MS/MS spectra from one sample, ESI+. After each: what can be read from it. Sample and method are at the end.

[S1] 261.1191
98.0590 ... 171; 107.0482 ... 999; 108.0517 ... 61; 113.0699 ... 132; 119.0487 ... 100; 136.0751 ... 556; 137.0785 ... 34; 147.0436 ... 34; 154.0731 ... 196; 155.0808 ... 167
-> [M+H]+ of C14H16N2O3; probably cyclo(tyrosyl-prolyl), O=C1NC(Cc2ccc(O)cc2)C(=O)N2CCCC12 or a near isomer. Likely class: Carboxylic acids and derivatives. Retention 131 s.
Structure candidates for C14H16N2O3 [M+H]+, most likely first: cyclo(tyrosyl-prolyl), O=C1NC(Cc2ccc(O)cc2)C(=O)N2CCCC12: 0.87; O=C1NC2CCCN(C2=O)C1Cc1ccc(O)cc1: 0.04; something else: 0.09

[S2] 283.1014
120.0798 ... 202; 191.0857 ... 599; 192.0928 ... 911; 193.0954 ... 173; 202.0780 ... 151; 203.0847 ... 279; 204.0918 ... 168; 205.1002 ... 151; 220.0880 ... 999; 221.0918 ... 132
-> Composition C14H16N2NaO3+; not identified further. Another ion of the same compound would help confirm this. Retention 102 s.

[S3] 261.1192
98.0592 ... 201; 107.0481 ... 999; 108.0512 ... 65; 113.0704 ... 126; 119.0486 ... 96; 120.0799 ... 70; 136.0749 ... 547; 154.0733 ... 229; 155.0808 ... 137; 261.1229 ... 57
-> [M+H]+ of C14H16N2O3; probably cyclo(tyrosyl-prolyl), O=C1NC(Cc2ccc(O)cc2)C(=O)N2CCCC12 or a near isomer. Retention 125 s.
Structure candidates for C14H16N2O3 [M+H]+, most likely first: cyclo(tyrosyl-prolyl), O=C1NC(Cc2ccc(O)cc2)C(=O)N2CCCC12: 0.87; O=C1NC2CCCN(C2=O)C1Cc1ccc(O)cc1: 0.04; something else: 0.09

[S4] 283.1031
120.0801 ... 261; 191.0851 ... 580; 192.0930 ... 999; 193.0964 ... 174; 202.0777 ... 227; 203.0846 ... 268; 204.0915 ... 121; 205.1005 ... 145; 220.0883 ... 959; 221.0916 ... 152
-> Composition C14H16N2NaO3+; not identified further. Another ion of the same compound would help confirm this. Some main peaks are unassigned, so the spectrum may be mixed. Retention 110 s.

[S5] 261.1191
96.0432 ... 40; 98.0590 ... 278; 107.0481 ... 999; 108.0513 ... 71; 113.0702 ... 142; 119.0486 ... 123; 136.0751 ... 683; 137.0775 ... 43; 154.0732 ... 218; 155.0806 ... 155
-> [M+H]+ of C14H16N2O3; probably cyclo(tyrosyl-prolyl), O=C1NC(Cc2ccc(O)cc2)C(=O)N2CCCC12 or a near isomer. Likely class: Carboxylic acids and derivatives. Retention 141 s.
Structure candidates for C14H16N2O3 [M+H]+, most likely first: cyclo(tyrosyl-prolyl), O=C1NC(Cc2ccc(O)cc2)C(=O)N2CCCC12: 0.87; O=C1NC2CCCN(C2=O)C1Cc1ccc(O)cc1: 0.04; something else: 0.09

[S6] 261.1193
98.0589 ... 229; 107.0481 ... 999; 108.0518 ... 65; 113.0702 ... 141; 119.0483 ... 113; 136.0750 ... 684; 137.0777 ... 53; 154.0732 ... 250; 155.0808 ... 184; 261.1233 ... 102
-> [M+H]+ of C14H16N2O3; probably cyclo(tyrosyl-prolyl), O=C1NC(Cc2ccc(O)cc2)C(=O)N2CCCC12 or a near isomer. Likely class: Carboxylic acids and derivatives. Retention 142 s.
Structure candidates for C14H16N2O3 [M+H]+, most likely first: cyclo(tyrosyl-prolyl), O=C1NC(Cc2ccc(O)cc2)C(=O)N2CCCC12: 0.87; O=C1NC2CCCN(C2=O)C1Cc1ccc(O)cc1: 0.04; something else: 0.09

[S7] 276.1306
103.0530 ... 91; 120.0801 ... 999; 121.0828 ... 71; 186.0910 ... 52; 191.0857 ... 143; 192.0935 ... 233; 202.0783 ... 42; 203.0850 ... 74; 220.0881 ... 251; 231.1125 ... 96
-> Tentatively Cyclo(S-Phe-S-Gln), NC(=O)CCC1NC(=O)C(Cc2ccccc2)NC1=O or a related isomer (C14H17N3O3, [M+H]+). A better scan would help confirm this. Retention 124 s.
Structure candidates for C14H17N3O3 [M+H]+, most likely first: Cyclo(S-Phe-S-Gln), NC(=O)CCC1NC(=O)C(Cc2ccccc2)NC1=O: 0.60; something else: 0.40

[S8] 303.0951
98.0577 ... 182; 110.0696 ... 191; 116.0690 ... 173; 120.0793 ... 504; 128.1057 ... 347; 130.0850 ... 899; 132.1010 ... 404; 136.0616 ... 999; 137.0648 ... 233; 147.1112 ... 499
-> Fragments with one fitting formula: 116.0690 C5H10NO2+. Retention 98 s.

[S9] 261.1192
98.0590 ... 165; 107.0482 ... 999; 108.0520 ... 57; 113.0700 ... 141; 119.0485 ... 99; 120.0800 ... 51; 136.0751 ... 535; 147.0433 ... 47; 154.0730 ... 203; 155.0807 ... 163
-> [M+H]+ of C14H16N2O3; probably cyclo(tyrosyl-prolyl), O=C1NC(Cc2ccc(O)cc2)C(=O)N2CCCC12 or a near isomer. Retention 129 s.
Structure candidates for C14H16N2O3 [M+H]+, most likely first: cyclo(tyrosyl-prolyl), O=C1NC(Cc2ccc(O)cc2)C(=O)N2CCCC12: 0.87; O=C1NC2CCCN(C2=O)C1Cc1ccc(O)cc1: 0.04; something else: 0.09

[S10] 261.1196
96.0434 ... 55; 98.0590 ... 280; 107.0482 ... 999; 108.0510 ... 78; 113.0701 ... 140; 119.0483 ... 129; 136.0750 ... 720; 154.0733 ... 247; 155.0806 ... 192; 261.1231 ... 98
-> [M+H]+ of C14H16N2O3; probably cyclo(tyrosyl-prolyl), O=C1NC(Cc2ccc(O)cc2)C(=O)N2CCCC12 or a near isomer. Likely class: Carboxylic acids and derivatives. Retention 107 s.
Structure candidates for C14H16N2O3 [M+H]+, most likely first: cyclo(tyrosyl-prolyl), O=C1NC(Cc2ccc(O)cc2)C(=O)N2CCCC12: 0.87; O=C1NC2CCCN(C2=O)C1Cc1ccc(O)cc1: 0.04; something else: 0.09

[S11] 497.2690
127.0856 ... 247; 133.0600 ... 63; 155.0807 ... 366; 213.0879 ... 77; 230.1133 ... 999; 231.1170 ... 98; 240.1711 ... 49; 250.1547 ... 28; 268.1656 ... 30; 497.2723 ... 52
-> Tentatively CCC(C)C(NC(=O)C1CCCN1C(=O)CN)C(=O)N1CCCC1C(=O)NC(CC(N)=O)C(=O)O or a related isomer (C22H36N6O7, [M+H]+). Likely class: Polypeptides. Retention 191 s.
Structure candidates for C22H36N6O7 [M+H]+, most likely first: CCC(C)C(NC(=O)C1CCCN1C(=O)CN)C(=O)N1CCCC1C(=O)NC(CC(N)=O)C(=O)O: 0.30; CC(C)CC(NC(=O)C1CCCN1C(=O)CN)C(=O)N1CCCC1C(=O)NC(CC(N)=O)C(=O)O (in silico): 0.10; something else: 0.60

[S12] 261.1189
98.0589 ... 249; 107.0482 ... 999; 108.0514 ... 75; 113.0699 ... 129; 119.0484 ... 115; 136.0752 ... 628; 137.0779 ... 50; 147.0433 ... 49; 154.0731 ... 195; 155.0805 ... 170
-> [M+H]+ of C14H16N2O3; probably cyclo(tyrosyl-prolyl), O=C1NC(Cc2ccc(O)cc2)C(=O)N2CCCC12 or a near isomer. Likely class: Carboxylic acids and derivatives. Retention 113 s.
Structure candidates for C14H16N2O3 [M+H]+, most likely first: cyclo(tyrosyl-prolyl), O=C1NC(Cc2ccc(O)cc2)C(=O)N2CCCC12: 0.87; O=C1NC2CCCN(C2=O)C1Cc1ccc(O)cc1: 0.04; something else: 0.09

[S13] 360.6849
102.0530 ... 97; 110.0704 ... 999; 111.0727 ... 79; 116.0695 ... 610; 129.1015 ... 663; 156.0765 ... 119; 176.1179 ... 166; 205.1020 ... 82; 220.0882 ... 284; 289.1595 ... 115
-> Fragments with one fitting formula: 116.0695 C5H10NO2+, 102.0530 C4H8NO2+. Retention 187 s.

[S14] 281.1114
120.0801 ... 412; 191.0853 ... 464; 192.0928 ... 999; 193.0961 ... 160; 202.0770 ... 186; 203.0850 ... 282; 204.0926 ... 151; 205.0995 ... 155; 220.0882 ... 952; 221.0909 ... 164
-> Composition C13H17N2O5+; not identified further. A better scan would help confirm this. Some main peaks are unassigned, so the spectrum may be mixed. Retention 115 s.

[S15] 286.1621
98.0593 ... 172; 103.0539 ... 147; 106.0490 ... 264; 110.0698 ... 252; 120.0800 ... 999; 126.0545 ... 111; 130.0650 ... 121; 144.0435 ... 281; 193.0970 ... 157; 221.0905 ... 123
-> Fragments with one fitting formula: 106.0490 C3H8NO3+. Retention 198 s.

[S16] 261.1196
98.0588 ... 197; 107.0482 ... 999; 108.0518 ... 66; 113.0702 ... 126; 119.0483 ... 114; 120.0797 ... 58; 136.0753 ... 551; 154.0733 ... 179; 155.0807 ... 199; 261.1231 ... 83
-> [M+H]+ of C14H16N2O3; probably cyclo(tyrosyl-prolyl), O=C1NC(Cc2ccc(O)cc2)C(=O)N2CCCC12 or a near isomer. Likely class: Carboxylic acids and derivatives. Retention 123 s.
Structure candidates for C14H16N2O3 [M+H]+, most likely first: cyclo(tyrosyl-prolyl), O=C1NC(Cc2ccc(O)cc2)C(=O)N2CCCC12: 0.87; O=C1NC2CCCN(C2=O)C1Cc1ccc(O)cc1: 0.04; something else: 0.09

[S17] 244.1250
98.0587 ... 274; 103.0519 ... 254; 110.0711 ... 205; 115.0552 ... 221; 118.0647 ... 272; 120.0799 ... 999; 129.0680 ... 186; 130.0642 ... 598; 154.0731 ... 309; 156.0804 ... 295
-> Unknown. Retention 148 s.

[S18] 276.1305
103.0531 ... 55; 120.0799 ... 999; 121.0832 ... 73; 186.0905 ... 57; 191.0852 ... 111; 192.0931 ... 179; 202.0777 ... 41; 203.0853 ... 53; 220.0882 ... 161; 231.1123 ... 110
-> Tentatively Cyclo(S-Phe-S-Gln), NC(=O)CCC1NC(=O)C(Cc2ccccc2)NC1=O or a related isomer (C14H17N3O3, [M+H]+). A better scan would help confirm this. Retention 128 s.
Structure candidates for C14H17N3O3 [M+H]+, most likely first: Cyclo(S-Phe-S-Gln), NC(=O)CCC1NC(=O)C(Cc2ccccc2)NC1=O: 0.51; something else: 0.49

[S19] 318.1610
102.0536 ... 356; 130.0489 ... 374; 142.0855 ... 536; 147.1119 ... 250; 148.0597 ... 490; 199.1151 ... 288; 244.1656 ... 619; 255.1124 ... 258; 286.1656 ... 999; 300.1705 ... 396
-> Best ion formula, uncertain: C13H24N3O6+. The call may need more than this one scan. Retention 192 s.

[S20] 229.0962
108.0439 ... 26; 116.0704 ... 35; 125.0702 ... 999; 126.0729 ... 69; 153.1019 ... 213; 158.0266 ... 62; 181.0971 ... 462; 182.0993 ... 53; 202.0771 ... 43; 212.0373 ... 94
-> Tentatively cyclo(methionylpropyl), CSCCC1NC(=O)C2CCCN2C1=O or a related isomer (C10H16N2O2S, [M+H]+). Retention 165 s.
Structure candidates for C10H16N2O2S [M+H]+, most likely first: cyclo(methionylpropyl), CSCCC1NC(=O)C2CCCN2C1=O: 0.53; something else: 0.47

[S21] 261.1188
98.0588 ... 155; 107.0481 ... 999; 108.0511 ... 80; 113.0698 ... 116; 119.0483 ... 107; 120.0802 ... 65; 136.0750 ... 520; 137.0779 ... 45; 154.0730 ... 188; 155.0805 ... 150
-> [M+H]+ of C14H16N2O3; probably cyclo(tyrosyl-prolyl), O=C1NC(Cc2ccc(O)cc2)C(=O)N2CCCC12 or a near isomer. Likely class: Carboxylic acids and derivatives. Retention 127 s.
Structure candidates for C14H16N2O3 [M+H]+, most likely first: cyclo(tyrosyl-prolyl), O=C1NC(Cc2ccc(O)cc2)C(=O)N2CCCC12: 0.87; O=C1NC2CCCN(C2=O)C1Cc1ccc(O)cc1: 0.04; something else: 0.09

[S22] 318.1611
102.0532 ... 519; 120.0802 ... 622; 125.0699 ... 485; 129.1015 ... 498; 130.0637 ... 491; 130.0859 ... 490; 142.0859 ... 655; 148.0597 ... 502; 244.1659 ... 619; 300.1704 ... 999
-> Best ion formula, uncertain: C13H24N3O6+. Retention 190 s.

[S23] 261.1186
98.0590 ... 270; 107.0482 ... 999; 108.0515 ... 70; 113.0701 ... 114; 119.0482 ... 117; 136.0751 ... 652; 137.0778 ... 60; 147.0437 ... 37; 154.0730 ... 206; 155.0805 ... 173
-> [M+H]+ of C14H16N2O3; probably cyclo(tyrosyl-prolyl), O=C1NC(Cc2ccc(O)cc2)C(=O)N2CCCC12 or a near isomer. Likely class: Carboxylic acids and derivatives. Retention 140 s.
Structure candidates for C14H16N2O3 [M+H]+, most likely first: cyclo(tyrosyl-prolyl), O=C1NC(Cc2ccc(O)cc2)C(=O)N2CCCC12: 0.87; O=C1NC2CCCN(C2=O)C1Cc1ccc(O)cc1: 0.04; something else: 0.09

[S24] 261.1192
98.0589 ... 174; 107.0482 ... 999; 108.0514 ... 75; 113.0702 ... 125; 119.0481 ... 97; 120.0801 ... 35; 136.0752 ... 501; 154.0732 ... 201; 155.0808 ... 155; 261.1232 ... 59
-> [M+H]+ of C14H16N2O3; probably cyclo(tyrosyl-prolyl), O=C1NC(Cc2ccc(O)cc2)C(=O)N2CCCC12 or a near isomer. Likely class: Carboxylic acids and derivatives. Retention 130 s.
Structure candidates for C14H16N2O3 [M+H]+, most likely first: cyclo(tyrosyl-prolyl), O=C1NC(Cc2ccc(O)cc2)C(=O)N2CCCC12: 0.87; O=C1NC2CCCN(C2=O)C1Cc1ccc(O)cc1: 0.04; something else: 0.09

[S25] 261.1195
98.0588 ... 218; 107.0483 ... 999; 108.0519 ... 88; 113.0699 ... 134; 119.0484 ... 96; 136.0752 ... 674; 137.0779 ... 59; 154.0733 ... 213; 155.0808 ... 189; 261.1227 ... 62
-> [M+H]+ of C14H16N2O3; probably cyclo(tyrosyl-prolyl), O=C1NC(Cc2ccc(O)cc2)C(=O)N2CCCC12 or a near isomer. Likely class: Carboxylic acids and derivatives. Retention 103 s.
Structure candidates for C14H16N2O3 [M+H]+, most likely first: cyclo(tyrosyl-prolyl), O=C1NC(Cc2ccc(O)cc2)C(=O)N2CCCC12: 0.87; O=C1NC2CCCN(C2=O)C1Cc1ccc(O)cc1: 0.04; something else: 0.09

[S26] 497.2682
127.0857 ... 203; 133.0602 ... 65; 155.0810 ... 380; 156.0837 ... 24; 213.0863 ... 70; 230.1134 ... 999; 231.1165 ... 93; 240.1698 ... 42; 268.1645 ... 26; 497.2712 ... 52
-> Tentatively CCC(C)C(NC(=O)C1CCCN1C(=O)CN)C(=O)N1CCCC1C(=O)NC(CC(N)=O)C(=O)O or a related isomer (C22H36N6O7, [M+H]+). Likely class: Polypeptides. Retention 198 s.
Structure candidates for C22H36N6O7 [M+H]+, most likely first: CCC(C)C(NC(=O)C1CCCN1C(=O)CN)C(=O)N1CCCC1C(=O)NC(CC(N)=O)C(=O)O: 0.30; CC(C)CC(NC(=O)C1CCCN1C(=O)CN)C(=O)N1CCCC1C(=O)NC(CC(N)=O)C(=O)O (in silico): 0.10; something else: 0.60

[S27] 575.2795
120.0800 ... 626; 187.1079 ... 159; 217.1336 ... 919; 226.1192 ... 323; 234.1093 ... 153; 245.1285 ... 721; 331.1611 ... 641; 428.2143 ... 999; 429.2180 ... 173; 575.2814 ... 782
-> [M+H]+ of C27H38N6O8; probably NC(=O)CCC(NC(=O)C1CCCN1C(=O)C1CCCN1C(=O)C(N)Cc1ccccc1)C(=O)NC(CO)C(=O)O or a near isomer. Likely class: Polypeptides. Retention 193 s.
Structure candidates for C27H38N6O8 [M+H]+, most likely first: NC(=O)CCC(NC(=O)C1CCCN1C(=O)C1CCCN1C(=O)C(N)Cc1ccccc1)C(=O)NC(CO)C(=O)O: 0.76; something else: 0.24

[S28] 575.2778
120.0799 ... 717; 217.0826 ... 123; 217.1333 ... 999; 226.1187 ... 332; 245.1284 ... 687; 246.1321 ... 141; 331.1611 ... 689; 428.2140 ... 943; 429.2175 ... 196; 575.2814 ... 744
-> [M+H]+ of C27H38N6O8; probably NC(=O)CCC(NC(=O)C1CCCN1C(=O)C1CCCN1C(=O)C(N)Cc1ccccc1)C(=O)NC(CO)C(=O)O or a near isomer. Likely class: Polypeptides. Retention 196 s.
Structure candidates for C27H38N6O8 [M+H]+, most likely first: NC(=O)CCC(NC(=O)C1CCCN1C(=O)C1CCCN1C(=O)C(N)Cc1ccccc1)C(=O)NC(CO)C(=O)O: 0.76; something else: 0.24

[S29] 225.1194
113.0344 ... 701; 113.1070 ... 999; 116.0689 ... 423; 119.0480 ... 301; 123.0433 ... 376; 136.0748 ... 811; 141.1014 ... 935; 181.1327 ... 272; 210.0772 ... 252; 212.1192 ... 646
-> Best ion formula, uncertain: C11H17N2O3+. A better scan would help confirm this. Retention 110 s.

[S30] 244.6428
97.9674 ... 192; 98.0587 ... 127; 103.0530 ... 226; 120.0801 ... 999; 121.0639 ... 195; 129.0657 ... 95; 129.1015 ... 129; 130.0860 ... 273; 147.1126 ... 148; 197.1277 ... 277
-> No confident match or formula. Retention 104 s.

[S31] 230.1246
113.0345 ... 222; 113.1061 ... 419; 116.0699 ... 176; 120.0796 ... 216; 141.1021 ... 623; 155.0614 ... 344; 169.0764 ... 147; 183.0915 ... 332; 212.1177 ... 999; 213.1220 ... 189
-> Fragments with one fitting formula: 113.1061 C6H13N2+. Candidate ion formulas, none certain: C13H16N3O+, score 0.17. Retention 109 s.

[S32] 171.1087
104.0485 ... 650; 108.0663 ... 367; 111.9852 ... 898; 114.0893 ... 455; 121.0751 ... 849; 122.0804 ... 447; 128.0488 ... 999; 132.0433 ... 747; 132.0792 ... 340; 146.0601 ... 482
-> Not annotated. Retention 121 s.

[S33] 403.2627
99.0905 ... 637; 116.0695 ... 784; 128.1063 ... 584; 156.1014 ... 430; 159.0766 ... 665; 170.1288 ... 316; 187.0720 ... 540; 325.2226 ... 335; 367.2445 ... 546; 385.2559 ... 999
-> Neutral losses: 2 H2O to 367.2445. Fragments with one fitting formula: 116.0695 C5H10NO2+, 99.0905 C5H11N2+. Candidate ion formulas, none certain: C17H35N6O5+, score 0.27. Retention 120 s.

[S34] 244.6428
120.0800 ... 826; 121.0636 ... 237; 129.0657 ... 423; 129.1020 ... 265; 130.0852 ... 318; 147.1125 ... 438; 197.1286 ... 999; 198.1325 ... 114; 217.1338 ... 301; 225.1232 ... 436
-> Not annotated. Retention 108 s.

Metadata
Source: Photorhabdus or Xenorhabdus
Acquired on: impact
Preparation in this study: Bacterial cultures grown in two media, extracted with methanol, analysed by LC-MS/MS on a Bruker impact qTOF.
Extract: methanol
Material: bacterial culture extract
Method: Bruker impact qTOF LC-MS/MS
Title: PhotoXeno Thai screen
MassIVE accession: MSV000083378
